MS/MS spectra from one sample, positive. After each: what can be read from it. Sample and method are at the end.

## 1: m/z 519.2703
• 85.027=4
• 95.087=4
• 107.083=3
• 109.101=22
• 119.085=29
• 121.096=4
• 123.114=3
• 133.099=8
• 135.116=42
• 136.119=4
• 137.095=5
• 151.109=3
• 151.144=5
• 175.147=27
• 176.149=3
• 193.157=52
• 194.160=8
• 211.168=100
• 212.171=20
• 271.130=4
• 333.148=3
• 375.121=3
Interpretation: Small ions: 119.085 C9H11+, 109.101 C8H13+. Retention 11.0 min.

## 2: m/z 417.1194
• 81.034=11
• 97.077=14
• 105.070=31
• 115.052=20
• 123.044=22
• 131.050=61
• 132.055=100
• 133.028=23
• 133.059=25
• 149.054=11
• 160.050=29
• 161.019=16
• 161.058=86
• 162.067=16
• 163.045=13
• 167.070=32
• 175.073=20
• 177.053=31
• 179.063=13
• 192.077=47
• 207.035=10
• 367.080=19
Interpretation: Tentatively Cleomiscosin C, COc1cc(C2Oc3c(OC)cc4ccc(=O)oc4c3OC2CO)cc(OC)c1O or a related isomer (C21H20O9, [M+H]+). Retention 12.0 min.
Structure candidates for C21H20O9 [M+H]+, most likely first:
  Cleomiscosin C, COc1cc(C2Oc3c(OC)cc4ccc(=O)oc4c3OC2CO)cc(OC)c1O (0.36)
  Clemiscosin D, COc1cc(C2Oc3c(c(OC)cc4ccc(=O)oc34)OC2CO)cc(OC)c1O (0.20)
  COc1cc2ccc(=O)oc2c2c1OC(CO)C(c1ccc(O)c(OC)c1OC)O2 (0.03)
  none of these (0.41)
Assigned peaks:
  81.034 C5H5O+
  105.070 C8H9+
  123.044 C7H7O2+
  131.050 C9H7O+
  132.055 C9H8O+•
  133.028 C8H5O2+
  160.050 C10H8O2+•
  161.058 C10H9O2+
  162.067 C10H10O2+•
  167.070 C9H11O3+
  177.053 C10H9O3+
  192.077 C11H12O3+•
  367.080 C20H15O7+

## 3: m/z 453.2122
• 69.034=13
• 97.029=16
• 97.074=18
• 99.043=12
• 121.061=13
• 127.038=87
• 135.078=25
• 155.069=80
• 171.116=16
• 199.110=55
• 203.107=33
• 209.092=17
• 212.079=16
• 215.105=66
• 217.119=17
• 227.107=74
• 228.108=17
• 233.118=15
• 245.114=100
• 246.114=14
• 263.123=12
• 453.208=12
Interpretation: Small ions: 171.116 C13H15+. Candidate ion formulas, none certain: C24H29N4O5+, score 0.11. Retention 10.8 min.

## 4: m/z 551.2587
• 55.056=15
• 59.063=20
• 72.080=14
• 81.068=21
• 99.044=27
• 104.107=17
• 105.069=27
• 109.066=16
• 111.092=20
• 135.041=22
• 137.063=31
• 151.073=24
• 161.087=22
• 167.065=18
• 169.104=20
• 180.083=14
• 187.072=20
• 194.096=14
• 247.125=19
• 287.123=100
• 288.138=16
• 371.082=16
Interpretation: Small ions: 111.092 C6H11N2+, 105.069 C8H9+, 104.107 C5H14NO+, 72.080 C4H10N+. Retention 12.4 min.

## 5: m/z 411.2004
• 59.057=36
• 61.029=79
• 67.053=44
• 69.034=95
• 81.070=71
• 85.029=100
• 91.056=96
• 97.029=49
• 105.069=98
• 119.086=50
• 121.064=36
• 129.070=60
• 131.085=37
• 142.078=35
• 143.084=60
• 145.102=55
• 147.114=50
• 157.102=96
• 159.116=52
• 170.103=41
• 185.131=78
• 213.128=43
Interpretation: Best ion formula, uncertain: C21H31O8+. Retention 10.8 min.
Assigned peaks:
  69.034 C4H5O+
  81.070 C6H9+
  85.029 C4H5O2+
  97.029 C5H5O2+
  105.069 C8H9+
  119.086 C9H11+
  121.064 C8H9O+
  129.070 C10H9+
  131.085 C10H11+
  142.078 C11H10+•
  143.084 C11H11+
  145.102 C11H13+
  159.116 C12H15+
  185.131 C14H17+
  213.128 C15H17O+

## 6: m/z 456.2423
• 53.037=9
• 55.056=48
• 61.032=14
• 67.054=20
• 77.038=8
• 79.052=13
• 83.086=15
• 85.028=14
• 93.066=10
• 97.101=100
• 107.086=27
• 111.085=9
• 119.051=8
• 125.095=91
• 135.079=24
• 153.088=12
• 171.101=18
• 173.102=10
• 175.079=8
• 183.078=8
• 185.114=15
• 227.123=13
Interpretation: Small ions: 107.086 C8H11+, 97.101 C7H13+, 85.028 C4H5O2+, 83.086 C6H11+, 67.054 C5H7+. Retention 12.8 min.

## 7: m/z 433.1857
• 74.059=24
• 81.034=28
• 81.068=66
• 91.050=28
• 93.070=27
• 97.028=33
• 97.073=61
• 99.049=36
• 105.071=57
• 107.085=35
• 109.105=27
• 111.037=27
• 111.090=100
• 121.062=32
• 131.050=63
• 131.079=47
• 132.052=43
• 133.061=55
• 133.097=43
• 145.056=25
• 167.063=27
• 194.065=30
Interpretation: Small ions: 107.085 C8H11+, 93.070 C7H9+, 81.034 C5H5O+, 74.059 C3H8NO+. Retention 12.1 min.

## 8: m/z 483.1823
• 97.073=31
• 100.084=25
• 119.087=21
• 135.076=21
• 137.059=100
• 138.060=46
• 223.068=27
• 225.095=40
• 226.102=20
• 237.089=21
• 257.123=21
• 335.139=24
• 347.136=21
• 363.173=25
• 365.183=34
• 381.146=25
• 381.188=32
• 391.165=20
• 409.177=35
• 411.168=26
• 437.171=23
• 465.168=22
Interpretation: Candidate ion formulas, none certain: C25H25F2N4O4+, score 0.24. Retention 11.6 min.

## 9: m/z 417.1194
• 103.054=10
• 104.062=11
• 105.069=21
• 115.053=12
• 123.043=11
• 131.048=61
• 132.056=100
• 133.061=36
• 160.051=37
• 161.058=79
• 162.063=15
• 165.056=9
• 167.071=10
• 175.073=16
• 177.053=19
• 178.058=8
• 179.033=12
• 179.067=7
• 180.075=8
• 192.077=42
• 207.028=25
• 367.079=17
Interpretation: Tentatively Cleomiscosin C, COc1cc(C2Oc3c(OC)cc4ccc(=O)oc4c3OC2CO)cc(OC)c1O or a related isomer (C21H20O9, [M+H]+). Class: Coumarinolignans. Retention 12.4 min.
Structure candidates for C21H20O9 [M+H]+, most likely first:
  Cleomiscosin C, COc1cc(C2Oc3c(OC)cc4ccc(=O)oc4c3OC2CO)cc(OC)c1O (0.37)
  Clemiscosin D, COc1cc(C2Oc3c(c(OC)cc4ccc(=O)oc34)OC2CO)cc(OC)c1O (0.20)
  COc1cc2ccc(=O)oc2c2c1OC(CO)C(c1ccc(O)c(OC)c1OC)O2 (0.03)
  none of these (0.40)
Assigned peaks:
  103.054 C8H7+
  104.062 C8H8+•
  105.069 C8H9+
  115.053 C9H7+
  123.043 C7H7O2+
  131.048 C9H7O+
  132.056 C9H8O+•
  160.051 C10H8O2+•
  161.058 C10H9O2+
  167.071 C9H11O3+
  177.053 C10H9O3+
  179.033 C9H7O4+
  192.077 C11H12O3+•
  207.028 C10H7O5+
  367.079 C20H15O7+

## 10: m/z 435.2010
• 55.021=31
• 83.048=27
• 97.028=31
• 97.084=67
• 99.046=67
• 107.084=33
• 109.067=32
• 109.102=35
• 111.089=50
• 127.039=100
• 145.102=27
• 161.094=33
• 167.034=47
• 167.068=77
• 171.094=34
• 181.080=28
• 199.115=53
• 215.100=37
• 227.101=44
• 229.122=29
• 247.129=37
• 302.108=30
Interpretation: Not annotated. Retention 10.8 min.

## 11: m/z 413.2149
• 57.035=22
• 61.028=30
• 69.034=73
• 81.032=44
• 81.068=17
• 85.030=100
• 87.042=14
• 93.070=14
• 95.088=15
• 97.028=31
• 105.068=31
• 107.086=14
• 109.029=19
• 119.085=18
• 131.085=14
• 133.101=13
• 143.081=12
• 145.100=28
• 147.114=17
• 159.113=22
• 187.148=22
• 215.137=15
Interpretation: Composition C21H33O8+; not identified further. This scan alone may not settle the call. Retention 10.5 min.

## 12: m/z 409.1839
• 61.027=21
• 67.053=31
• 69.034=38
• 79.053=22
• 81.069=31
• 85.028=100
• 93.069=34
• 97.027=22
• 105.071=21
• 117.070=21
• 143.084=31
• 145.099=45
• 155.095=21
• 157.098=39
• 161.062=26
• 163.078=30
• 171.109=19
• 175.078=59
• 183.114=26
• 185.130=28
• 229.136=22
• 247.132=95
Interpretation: Likely formula C21H28O8 ([M+H]+, ion C21H29O8+). Retention 12.3 min.

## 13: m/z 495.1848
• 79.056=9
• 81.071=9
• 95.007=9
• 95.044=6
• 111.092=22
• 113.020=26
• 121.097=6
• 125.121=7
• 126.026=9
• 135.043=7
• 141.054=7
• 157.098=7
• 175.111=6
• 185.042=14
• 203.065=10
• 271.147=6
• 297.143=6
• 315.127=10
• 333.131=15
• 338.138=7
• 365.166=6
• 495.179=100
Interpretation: Best ion formula, uncertain: C22H32NaO11+. This ion alone may not settle the call. Retention 11.9 min.

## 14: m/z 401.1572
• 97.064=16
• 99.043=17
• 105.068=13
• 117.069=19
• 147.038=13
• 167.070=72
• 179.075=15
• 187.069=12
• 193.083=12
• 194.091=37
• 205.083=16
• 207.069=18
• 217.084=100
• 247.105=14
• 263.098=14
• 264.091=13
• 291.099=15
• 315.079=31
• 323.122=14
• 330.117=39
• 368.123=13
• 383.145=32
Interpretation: Composition C22H25O7+; not identified further. Retention 12.0 min.

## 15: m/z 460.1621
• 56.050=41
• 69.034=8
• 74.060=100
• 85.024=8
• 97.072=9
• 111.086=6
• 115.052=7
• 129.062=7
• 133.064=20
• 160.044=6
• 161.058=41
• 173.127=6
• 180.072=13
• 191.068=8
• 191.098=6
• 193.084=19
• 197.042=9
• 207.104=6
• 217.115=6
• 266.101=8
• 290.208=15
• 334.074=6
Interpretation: Small ions: 74.060 C3H8NO+, 69.034 C4H5O+, 56.050 C3H6N+. Retention 10.9 min.

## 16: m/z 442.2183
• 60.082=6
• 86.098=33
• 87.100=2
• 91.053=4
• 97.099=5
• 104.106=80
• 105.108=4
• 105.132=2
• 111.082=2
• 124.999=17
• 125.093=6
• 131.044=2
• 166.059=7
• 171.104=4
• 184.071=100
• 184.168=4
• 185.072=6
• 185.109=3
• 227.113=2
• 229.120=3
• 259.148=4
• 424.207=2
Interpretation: Likely formula C18H36NO9P ([M+H]+, ion C18H37NO9P+). Retention 10.8 min.
Assigned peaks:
  104.106 C5H14NO+
  124.999 C2H6O4P+
  184.071 C5H15NO4P+
  184.168 C11H22NO+

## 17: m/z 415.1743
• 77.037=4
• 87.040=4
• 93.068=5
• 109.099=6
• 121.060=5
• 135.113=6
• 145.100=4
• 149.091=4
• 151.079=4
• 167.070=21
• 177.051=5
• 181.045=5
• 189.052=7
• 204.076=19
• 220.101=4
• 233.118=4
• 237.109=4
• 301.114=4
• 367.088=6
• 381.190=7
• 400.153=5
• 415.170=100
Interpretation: Small ions: 145.100 C11H13+. Retention 12.9 min.

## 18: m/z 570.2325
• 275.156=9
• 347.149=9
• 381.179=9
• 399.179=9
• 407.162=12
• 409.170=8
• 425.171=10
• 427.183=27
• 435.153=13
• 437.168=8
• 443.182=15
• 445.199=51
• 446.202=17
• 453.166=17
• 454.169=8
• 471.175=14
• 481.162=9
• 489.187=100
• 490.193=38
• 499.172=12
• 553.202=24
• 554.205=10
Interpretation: Best ion formula, uncertain: C30H36NO10+. This scan alone may not settle the call. Retention 12.8 min.
Assigned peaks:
  347.149 C19H23O6+
  399.179 C23H27O6+
  407.162 C28H23O3+
  425.171 C28H25O4+
  427.183 C20H29NO9+•
  435.153 C21H25NO9+•
  443.182 C28H27O5+
  445.199 C28H29O5+
  453.166 C29H25O5+
  471.175 C29H27O6+
  481.162 C30H25O6+
  489.187 C29H29O7+
  499.172 C30H27O7+
  553.202 C30H33O10+

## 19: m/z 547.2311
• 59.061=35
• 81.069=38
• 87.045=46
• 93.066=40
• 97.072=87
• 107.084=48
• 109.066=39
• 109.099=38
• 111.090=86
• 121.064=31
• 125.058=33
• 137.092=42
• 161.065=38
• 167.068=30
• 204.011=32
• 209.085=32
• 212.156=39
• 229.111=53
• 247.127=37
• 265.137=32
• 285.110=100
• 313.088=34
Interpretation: Small ions: 87.045 C4H7O2+, 81.069 C6H9+, 59.061 C2H7N2+. Retention 12.2 min.

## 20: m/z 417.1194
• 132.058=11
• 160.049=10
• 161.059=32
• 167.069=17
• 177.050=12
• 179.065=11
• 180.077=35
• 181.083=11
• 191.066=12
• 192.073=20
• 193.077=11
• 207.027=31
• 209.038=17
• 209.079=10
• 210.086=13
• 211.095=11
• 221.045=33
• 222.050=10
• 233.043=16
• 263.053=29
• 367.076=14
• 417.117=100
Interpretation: Composition C21H21O9+; not identified further. Retention 11.2 min.
Assigned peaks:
  161.059 C10H9O2+
  167.069 C9H11O3+
  180.077 C10H12O3+•
  207.027 C10H7O5+
  209.079 C11H13O4+
  210.086 C11H14O4+•
  211.095 C11H15O4+
  221.045 C11H9O5+
  233.043 C12H9O5+
  263.053 C13H11O6+
  417.117 precursor

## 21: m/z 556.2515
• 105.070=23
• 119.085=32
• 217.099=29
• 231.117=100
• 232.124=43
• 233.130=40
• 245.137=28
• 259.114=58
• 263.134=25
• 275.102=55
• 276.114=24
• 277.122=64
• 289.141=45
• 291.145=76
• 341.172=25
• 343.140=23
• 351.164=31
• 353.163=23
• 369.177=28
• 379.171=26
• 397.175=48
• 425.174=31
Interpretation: Small ions: 119.085 C9H11+, 105.070 C8H9+. Retention 11.3 min.

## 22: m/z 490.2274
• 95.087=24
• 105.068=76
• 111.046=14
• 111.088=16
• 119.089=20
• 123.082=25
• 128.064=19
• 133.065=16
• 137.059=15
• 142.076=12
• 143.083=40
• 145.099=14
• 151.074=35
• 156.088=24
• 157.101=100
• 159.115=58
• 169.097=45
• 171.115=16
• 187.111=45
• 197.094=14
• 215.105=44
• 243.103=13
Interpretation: Likely formula C22H32O11 ([M+NH4]+, ion C22H36NO11+). This scan alone may not settle the call. Retention 11.8 min.
Assigned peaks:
  105.068 C8H9+
  133.065 C9H9O+
  137.059 C8H9O2+
  142.076 C11H10+•
  151.074 C9H11O2+
  157.101 C12H13+
  159.115 C12H15+
  171.115 C13H15+
  187.111 C13H15O+
  197.094 C14H13O+
  215.105 C14H15O2+
  243.103 C18H13N+•

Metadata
Organism: Sarcandra hainanensis
Acquired on: 6520B Q-TOF LC/MS
Material: plant extract
Title: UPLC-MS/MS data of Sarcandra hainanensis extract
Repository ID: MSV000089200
